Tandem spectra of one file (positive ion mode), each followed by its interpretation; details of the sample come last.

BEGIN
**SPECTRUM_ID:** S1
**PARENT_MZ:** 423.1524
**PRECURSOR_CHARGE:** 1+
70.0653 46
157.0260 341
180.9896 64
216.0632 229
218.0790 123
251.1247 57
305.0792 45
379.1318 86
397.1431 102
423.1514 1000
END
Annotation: Ion formula probably C21H24N2NaO6+. Another ion of the same compound would help confirm this. (p = 0.63). Retention 3.3 min.

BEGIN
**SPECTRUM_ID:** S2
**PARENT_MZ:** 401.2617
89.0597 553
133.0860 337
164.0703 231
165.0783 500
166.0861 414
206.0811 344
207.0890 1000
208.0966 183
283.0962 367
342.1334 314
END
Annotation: Low-mass fragments fit 133.0860 C6H13O3+, 89.0597 C4H9O2+. Retention 3.3 min.

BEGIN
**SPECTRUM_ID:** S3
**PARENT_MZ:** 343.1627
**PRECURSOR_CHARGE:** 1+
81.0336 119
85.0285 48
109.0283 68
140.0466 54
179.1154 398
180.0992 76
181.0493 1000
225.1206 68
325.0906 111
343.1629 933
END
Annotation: Low-mass fragments fit 109.0283 C6H5O2+, 81.0336 C5H5O+. Tentative formulas, best first: C17H24N2NaO4+ 0.09. Retention 3.3 min.

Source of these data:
Source given for the study: environmental samples
Acquired on: Q Exactive
Method: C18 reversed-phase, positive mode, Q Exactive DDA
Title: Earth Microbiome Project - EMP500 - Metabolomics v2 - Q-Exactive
